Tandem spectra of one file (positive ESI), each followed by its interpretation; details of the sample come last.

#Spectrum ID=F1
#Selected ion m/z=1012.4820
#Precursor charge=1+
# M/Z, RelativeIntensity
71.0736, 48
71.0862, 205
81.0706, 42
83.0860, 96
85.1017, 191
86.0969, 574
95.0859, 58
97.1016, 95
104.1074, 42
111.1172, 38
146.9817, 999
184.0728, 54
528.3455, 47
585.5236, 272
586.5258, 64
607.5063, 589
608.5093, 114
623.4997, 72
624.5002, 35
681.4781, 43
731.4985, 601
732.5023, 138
Low-mass fragments fit 97.1016 C7H13+, 95.0859 C7H11+, 86.0969 C5H12N+, 85.1017 C6H13+, 83.0860 C6H11+, 71.0862 C5H11+. RT 4075 s.

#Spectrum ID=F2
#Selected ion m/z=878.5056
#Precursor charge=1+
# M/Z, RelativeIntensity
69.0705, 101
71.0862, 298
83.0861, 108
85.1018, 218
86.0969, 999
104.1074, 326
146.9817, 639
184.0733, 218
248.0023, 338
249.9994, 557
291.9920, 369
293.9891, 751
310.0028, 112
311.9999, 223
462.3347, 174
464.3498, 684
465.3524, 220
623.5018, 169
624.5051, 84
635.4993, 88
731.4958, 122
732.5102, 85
Low-mass fragments fit 104.1074 C5H14NO+, 86.0969 C5H12N+, 85.1018 C6H13+, 83.0861 C6H11+, 71.0862 C5H11+, 69.0705 C5H9+. RT 4077 s.

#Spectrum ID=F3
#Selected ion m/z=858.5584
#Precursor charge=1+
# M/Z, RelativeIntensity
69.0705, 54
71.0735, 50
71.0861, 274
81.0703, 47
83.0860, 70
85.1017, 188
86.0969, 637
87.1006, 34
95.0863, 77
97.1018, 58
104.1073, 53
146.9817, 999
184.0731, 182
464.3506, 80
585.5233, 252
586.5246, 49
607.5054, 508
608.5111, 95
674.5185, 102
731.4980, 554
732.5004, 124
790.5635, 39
Low-mass fragments fit 104.1073 C5H14NO+, 97.1018 C7H13+, 95.0863 C7H11+, 86.0969 C5H12N+, 85.1017 C6H13+, 83.0860 C6H11+, 71.0861 C5H11+, 69.0705 C5H9+. RT 4081 s.

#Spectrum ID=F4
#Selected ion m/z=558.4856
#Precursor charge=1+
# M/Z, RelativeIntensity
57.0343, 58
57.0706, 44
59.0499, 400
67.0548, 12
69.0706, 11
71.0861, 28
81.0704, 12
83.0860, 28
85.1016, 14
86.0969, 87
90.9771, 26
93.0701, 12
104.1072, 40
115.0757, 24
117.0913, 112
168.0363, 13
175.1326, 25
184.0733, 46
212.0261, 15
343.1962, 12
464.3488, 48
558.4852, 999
Low-mass fragments fit 117.0913 C6H13O2+, 115.0757 C6H11O2+, 104.1072 C5H14NO+, 86.0969 C5H12N+, 83.0860 C6H11+, 71.0861 C5H11+, 57.0706 C4H9+. RT 4085 s.

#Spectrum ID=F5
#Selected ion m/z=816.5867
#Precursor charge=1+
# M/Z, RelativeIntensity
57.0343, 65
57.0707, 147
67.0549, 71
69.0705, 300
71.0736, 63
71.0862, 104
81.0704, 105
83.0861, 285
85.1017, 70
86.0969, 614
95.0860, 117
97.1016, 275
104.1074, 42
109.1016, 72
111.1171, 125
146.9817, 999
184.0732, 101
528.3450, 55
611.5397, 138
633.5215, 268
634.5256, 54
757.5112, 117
Low-mass fragments fit 111.1171 C8H15+, 109.1016 C8H13+, 97.1016 C7H13+, 95.0860 C7H11+, 86.0969 C5H12N+, 85.1017 C6H13+, 83.0861 C6H11+, 81.0704 C6H9+, 71.0862 C5H11+, 69.0705 C5H9+, 67.0549 C5H7+. RT 4090 s.

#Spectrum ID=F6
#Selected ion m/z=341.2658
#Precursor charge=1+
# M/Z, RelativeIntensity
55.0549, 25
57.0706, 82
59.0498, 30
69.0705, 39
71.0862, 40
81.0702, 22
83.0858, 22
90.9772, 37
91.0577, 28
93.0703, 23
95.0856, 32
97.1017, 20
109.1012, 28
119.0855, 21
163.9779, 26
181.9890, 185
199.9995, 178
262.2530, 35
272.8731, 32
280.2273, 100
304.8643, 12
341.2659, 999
Low-mass fragments fit 119.0855 C9H11+, 109.1012 C8H13+, 97.1017 C7H13+, 95.0856 C7H11+, 93.0703 C7H9+, 83.0858 C6H11+, 81.0702 C6H9+, 71.0862 C5H11+, 69.0705 C5H9+, 59.0498 C3H7O+, 55.0549 C4H7+. RT 4094 s.

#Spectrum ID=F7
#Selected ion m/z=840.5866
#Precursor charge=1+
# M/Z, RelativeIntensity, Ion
59.0498, 113, C3H7O+
67.0549, 91, C5H7+
67.0582, 121, 
69.0705, 289, C5H9+
71.0861, 190, C5H11+
81.0705, 129, C6H9+
83.0861, 295, C6H11+
85.1017, 156, C6H13+
86.0969, 999, C5H12N+
90.9772, 85, 
95.0857, 125, C7H11+
97.1015, 276, C7H13+
104.1074, 145, C5H14NO+
109.1015, 85, C8H13+
111.1175, 96, C8H15+
146.9817, 931, C2H5NaO4P+
184.0733, 379, 
464.3513, 139, 
528.3425, 95, C26H52NNaO6P+
657.5214, 479, 
658.5250, 99, 
781.5098, 88, 
Likely the lipid PC O-40:7 (C48H84NO7P, [M+Na]+). (p = 0.75). RT 4096 s.

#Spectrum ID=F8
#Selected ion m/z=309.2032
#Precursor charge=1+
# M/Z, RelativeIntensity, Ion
57.0342, 20, C3H5O+
59.0499, 244, C3H7O+
69.0706, 9, 
90.9772, 17, 
111.0420, 47, C4H8NaO2+
111.1170, 24, C8H15+
117.0910, 42, C6H13O2+
175.1330, 6, 
181.0860, 6, 
221.1512, 64, C12H22NaO2+ loss of C4H8O2
250.8870, 6, 
260.8762, 6, 
294.8352, 19, 
309.2032, 999, precursor
Tentatively 2,2,4-Trimethyl-1,3-pentadienol diisobutyrate, CC(C)C(=O)OCC(C)(C)C(OC(=O)C(C)C)C(C)C or a related isomer (C16H30O4, [M+Na]+). (p = 0.60). RT 4104 s.
Ranked candidates for C16H30O4 [M+Na]+: 2,2,4-Trimethyl-1,3-pentadienol diisobutyrate, CC(C)C(=O)OCC(C)(C)C(OC(=O)C(C)C)C(C)C, p=30%; something else, p=70%

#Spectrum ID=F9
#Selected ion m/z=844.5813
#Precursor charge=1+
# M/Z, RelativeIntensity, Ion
59.0498, 85, C3H7O+
67.0549, 41, C5H7+
69.0705, 54, C5H9+
71.0735, 61, 
71.0861, 68, C5H11+
81.0705, 73, C6H9+
83.0860, 46, C6H11+
85.1017, 32, 
86.0969, 575, C5H12N+
90.9770, 31, 
95.0860, 78, C7H11+
97.1016, 46, C7H13+
104.1073, 58, C5H14NO+
146.9816, 999, C2H5NaO4P+
184.0734, 135, 
339.2888, 88, C19H40NaO3+
462.3357, 31, 
464.3498, 36, 
528.3437, 45, C26H52NNaO6P+
639.5333, 87, 
661.5159, 669, C35H75NaO7P+
662.5197, 139, 
Ion formula probably C47H84NNaO8P+. RT 4105 s.

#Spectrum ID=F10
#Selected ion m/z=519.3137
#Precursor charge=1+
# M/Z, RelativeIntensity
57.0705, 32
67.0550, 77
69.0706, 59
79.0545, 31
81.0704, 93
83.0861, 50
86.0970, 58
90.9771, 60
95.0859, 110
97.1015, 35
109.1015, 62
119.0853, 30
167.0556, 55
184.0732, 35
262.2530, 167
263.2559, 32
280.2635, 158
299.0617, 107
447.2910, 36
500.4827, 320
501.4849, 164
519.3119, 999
Low-mass fragments fit 109.1015 C8H13+, 97.1015 C7H13+, 95.0859 C7H11+, 86.0970 C5H12N+, 83.0861 C6H11+, 81.0704 C6H9+, 79.0545 C6H7+, 69.0706 C5H9+, 67.0550 C5H7+, 57.0705 C4H9+. RT 4110 s.

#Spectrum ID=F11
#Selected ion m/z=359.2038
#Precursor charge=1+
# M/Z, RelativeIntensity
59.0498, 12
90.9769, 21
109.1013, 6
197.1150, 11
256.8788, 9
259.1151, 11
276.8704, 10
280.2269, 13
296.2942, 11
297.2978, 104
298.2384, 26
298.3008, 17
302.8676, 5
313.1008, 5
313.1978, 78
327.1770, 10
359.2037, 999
Low-mass fragments fit 109.1013 C8H13+, 59.0498 C3H7O+. RT 4111 s.

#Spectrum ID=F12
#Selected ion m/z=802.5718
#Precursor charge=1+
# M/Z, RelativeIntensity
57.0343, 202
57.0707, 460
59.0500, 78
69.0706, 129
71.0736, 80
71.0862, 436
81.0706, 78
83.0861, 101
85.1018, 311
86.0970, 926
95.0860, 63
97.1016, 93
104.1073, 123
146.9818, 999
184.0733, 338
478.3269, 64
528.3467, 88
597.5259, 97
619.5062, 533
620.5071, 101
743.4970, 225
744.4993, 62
Low-mass fragments fit 104.1073 C5H14NO+, 97.1016 C7H13+, 95.0860 C7H11+, 86.0970 C5H12N+, 85.1018 C6H13+, 83.0861 C6H11+, 81.0706 C6H9+, 71.0862 C5H11+, 69.0706 C5H9+. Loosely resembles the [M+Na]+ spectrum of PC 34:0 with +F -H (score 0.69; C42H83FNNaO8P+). RT 4112 s.

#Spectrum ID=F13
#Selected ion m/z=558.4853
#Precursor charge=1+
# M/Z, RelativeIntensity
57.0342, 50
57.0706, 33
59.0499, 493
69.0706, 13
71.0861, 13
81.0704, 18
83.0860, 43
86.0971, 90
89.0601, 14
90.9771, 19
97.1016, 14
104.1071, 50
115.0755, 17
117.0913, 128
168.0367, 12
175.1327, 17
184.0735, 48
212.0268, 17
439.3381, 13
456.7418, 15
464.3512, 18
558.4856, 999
Low-mass fragments fit 117.0913 C6H13O2+, 104.1071 C5H14NO+, 86.0971 C5H12N+, 83.0860 C6H11+. RT 4116 s.

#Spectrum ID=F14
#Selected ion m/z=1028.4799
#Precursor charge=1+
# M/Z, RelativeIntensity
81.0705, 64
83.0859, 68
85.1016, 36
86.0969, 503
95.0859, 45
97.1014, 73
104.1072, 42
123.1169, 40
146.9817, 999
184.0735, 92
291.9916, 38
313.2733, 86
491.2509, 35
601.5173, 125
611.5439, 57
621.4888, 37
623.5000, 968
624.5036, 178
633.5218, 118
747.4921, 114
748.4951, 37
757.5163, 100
Low-mass fragments fit 97.1014 C7H13+, 86.0969 C5H12N+, 83.0859 C6H11+, 81.0705 C6H9+. RT 4116 s.

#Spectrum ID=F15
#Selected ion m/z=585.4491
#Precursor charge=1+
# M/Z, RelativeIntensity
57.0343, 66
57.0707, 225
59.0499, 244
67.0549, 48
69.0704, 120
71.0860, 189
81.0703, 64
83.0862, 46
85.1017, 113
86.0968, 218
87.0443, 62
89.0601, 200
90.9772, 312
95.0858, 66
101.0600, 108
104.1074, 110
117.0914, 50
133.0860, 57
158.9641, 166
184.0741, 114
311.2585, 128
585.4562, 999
Low-mass fragments fit 133.0860 C6H13O3+, 117.0914 C6H13O2+, 104.1074 C5H14NO+, 101.0600 C5H9O2+, 95.0858 C7H11+, 89.0601 C4H9O2+, 87.0443 C4H7O2+, 86.0968 C5H12N+, 85.1017 C6H13+, 83.0862 C6H11+, 81.0703 C6H9+, 71.0860 C5H11+, 69.0704 C5H9+, 67.0549 C5H7+. RT 4116 s.

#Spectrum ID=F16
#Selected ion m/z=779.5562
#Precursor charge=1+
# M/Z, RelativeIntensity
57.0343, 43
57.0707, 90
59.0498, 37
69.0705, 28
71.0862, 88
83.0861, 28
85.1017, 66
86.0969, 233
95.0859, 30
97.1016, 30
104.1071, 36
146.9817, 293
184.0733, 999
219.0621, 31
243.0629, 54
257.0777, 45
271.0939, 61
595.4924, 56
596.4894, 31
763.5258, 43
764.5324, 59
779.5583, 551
Low-mass fragments fit 86.0969 C5H12N+, 85.1017 C6H13+, 71.0862 C5H11+. RT 4126 s.

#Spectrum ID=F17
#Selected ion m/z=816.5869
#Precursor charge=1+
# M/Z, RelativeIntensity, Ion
57.0343, 52, C3H5O+
57.0707, 146, C4H9+
67.0549, 66, C5H7+
69.0705, 233, C5H9+
71.0737, 46, 
71.0862, 91, C5H11+
81.0704, 76, C6H9+
83.0861, 267, C6H11+
85.1017, 60, C6H13+
86.0970, 536, C5H12N+
95.0859, 85, C7H11+
97.1017, 252, C7H13+
109.1016, 59, C8H13+
111.1171, 124, C8H15+
123.1171, 36, 
146.9817, 999, C2H5NaO4P+
184.0739, 47, 
611.5399, 132, 
612.5457, 33, 
633.5214, 341, 
634.5233, 70, 
757.5130, 159, 
Likely the lipid PC O-38:5 (C46H84NO7P, [M+Na]+). This ion alone may not settle the call. (p = 0.82). RT 4129 s.

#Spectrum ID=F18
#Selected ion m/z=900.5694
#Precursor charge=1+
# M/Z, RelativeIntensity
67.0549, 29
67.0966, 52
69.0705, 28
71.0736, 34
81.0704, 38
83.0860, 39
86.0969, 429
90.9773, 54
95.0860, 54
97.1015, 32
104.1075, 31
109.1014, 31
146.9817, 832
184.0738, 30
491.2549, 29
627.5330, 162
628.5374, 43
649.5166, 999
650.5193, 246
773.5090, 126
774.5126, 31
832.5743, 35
Low-mass fragments fit 95.0860 C7H11+, 86.0969 C5H12N+. RT 4140 s.

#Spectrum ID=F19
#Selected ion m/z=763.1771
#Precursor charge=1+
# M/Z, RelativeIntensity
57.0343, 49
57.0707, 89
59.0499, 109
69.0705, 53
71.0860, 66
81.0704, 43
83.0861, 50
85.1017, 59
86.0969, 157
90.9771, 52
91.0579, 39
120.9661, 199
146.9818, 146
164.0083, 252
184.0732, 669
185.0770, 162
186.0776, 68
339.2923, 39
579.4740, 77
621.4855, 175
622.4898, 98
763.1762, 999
Low-mass fragments fit 86.0969 C5H12N+, 85.1017 C6H13+, 83.0861 C6H11+, 81.0704 C6H9+, 71.0860 C5H11+, 69.0705 C5H9+. RT 4143 s.

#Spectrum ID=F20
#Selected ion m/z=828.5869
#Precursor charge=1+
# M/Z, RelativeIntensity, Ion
59.0498, 89, C3H7O+
67.0549, 84, C5H7+
69.0705, 296, C5H9+
71.0737, 78, 
71.0862, 115, C5H11+
81.0704, 118, C6H9+
83.0861, 336, C6H11+
85.1016, 106, C6H13+
86.0969, 901, C5H12N+
90.9772, 63, 
95.0859, 123, C7H11+
97.1015, 324, C7H13+
104.1073, 131, C5H14NO+
109.1015, 63, C8H13+
111.1173, 133, C8H15+
146.9817, 999, C2H5NaO4P+
184.0731, 249, 
528.3460, 112, C28H51NO6P+
623.5422, 84, C42H71O3+
645.5209, 576, C35H75NaO6P+
646.5269, 110, 
769.5149, 152, C44H75NaO7P+ loss of C3H9N
Ion formula probably C47H84NNaO7P+. RT 4144 s.

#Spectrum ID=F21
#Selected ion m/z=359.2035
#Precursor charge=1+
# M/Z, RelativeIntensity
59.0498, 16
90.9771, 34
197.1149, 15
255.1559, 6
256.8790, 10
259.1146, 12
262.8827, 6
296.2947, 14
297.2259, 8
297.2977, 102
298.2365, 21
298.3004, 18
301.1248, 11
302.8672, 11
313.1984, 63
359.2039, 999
Mass differences fit CH2O2 to 313.1984. Low-mass fragments fit 59.0498 C3H7O+. RT 4150 s.

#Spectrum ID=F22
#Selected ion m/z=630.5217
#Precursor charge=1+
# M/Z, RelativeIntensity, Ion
57.0342, 144, C3H5O+
57.0707, 61, C4H9+
59.0500, 999, C3H7O+
73.0654, 58, C4H9O+
80.9485, 68, 
85.1016, 67, C6H13+
86.0972, 79, C5H12N+
89.0603, 194, 
90.9771, 432, 
101.0601, 81, C5H9O2+
104.1071, 57, C5H14NO+
146.9819, 53, 
184.0730, 60, C7H15KNO2+
220.9346, 90, 
240.2322, 950, C15H30NO+
241.2366, 172, 
268.2635, 925, C17H34NO+
269.2672, 221, 
301.1423, 56, 
301.2844, 277, 
302.2894, 71, 
329.3165, 208, 
Tentatively the lipid Cer 38:2;O2 (C38H73NO3, [M+K]+). This ion alone may not settle the call. (p = 0.54). RT 4152 s.

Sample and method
Sample origin: Bathymodiolus childressi
Acquired on: Q Exactive
Preparation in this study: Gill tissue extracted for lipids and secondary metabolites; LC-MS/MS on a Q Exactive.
Material: gill tissue
Data set: Bathymodiolus comp
Accession: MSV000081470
